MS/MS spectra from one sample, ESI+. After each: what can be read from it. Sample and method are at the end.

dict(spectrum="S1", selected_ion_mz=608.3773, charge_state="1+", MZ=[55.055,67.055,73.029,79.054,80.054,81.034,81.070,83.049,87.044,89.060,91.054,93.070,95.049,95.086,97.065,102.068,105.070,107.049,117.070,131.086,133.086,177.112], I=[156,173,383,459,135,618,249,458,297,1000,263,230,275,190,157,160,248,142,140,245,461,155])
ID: Fragments with one fitting formula: 131.086 C10H11+, 117.070 C9H9+, 107.049 C7H7O+, 105.070 C8H9+, 97.065 C6H9O+, 95.086 C7H11+, 95.049 C6H7O+, 93.070 C7H9+, 91.054 C7H7+, 89.060 C4H9O2+, 87.044 C4H7O2+, 83.049 C5H7O+, 81.070 C6H9+, 81.034 C5H5O+, 79.054 C6H7+, 73.029 C3H5O2+, 67.055 C5H7+, 55.055 C4H7+. Often a marker: 91.054 (benzyl or tropylium), 89.060 (polyethylene glycol unit); isomers are possible. Formula candidates: C33H54NO9+ 0.36. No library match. Eluted at 4.3 min.

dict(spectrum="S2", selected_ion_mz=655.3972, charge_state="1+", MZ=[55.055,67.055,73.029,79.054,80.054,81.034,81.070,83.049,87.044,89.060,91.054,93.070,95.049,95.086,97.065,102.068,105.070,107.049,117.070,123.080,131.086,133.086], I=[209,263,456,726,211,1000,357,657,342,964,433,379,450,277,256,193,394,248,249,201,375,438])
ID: Fragments with one fitting formula: 131.086 C10H11+, 123.080 C8H11O+, 117.070 C9H9+, 107.049 C7H7O+, 105.070 C8H9+, 97.065 C6H9O+, 95.086 C7H11+, 95.049 C6H7O+, 93.070 C7H9+, 91.054 C7H7+, 89.060 C4H9O2+, 87.044 C4H7O2+, 83.049 C5H7O+, 81.070 C6H9+, 81.034 C5H5O+, 79.054 C6H7+, 73.029 C3H5O2+, 67.055 C5H7+, 55.055 C4H7+. Often a marker: 91.054 (benzyl or tropylium), 89.060 (polyethylene glycol unit); isomers are possible. Formula candidates: C35H60O9P+ 0.25. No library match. Eluted at 4.3 min.

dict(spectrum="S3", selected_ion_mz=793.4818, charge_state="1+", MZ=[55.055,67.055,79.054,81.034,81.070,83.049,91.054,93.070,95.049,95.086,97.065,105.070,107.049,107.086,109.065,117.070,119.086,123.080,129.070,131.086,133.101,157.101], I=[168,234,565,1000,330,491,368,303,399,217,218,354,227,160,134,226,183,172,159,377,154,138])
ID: Fragments with one fitting formula: 157.101 C12H13+, 131.086 C10H11+, 129.070 C10H9+, 123.080 C8H11O+, 119.086 C9H11+, 117.070 C9H9+, 109.065 C7H9O+, 107.086 C8H11+, 107.049 C7H7O+, 105.070 C8H9+, 97.065 C6H9O+, 95.086 C7H11+, 95.049 C6H7O+, 93.070 C7H9+, 91.054 C7H7+, 83.049 C5H7O+, 81.070 C6H9+, 81.034 C5H5O+, 79.054 C6H7+, 67.055 C5H7+, 55.055 C4H7+. Often a marker: 91.054 (benzyl or tropylium); isomers are possible. No confident formula. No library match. Eluted at 4.3 min.

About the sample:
Source: Homo sapiens
Mass spectrometer: Q Exactive
Swab type: S1
Material: feces
Extract: 90% ethanol
Method: C18 RP-UHPLC Q Exactive positive
Project: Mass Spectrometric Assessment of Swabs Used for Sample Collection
Keywords: Swab, metabolomics, GNPS, feces
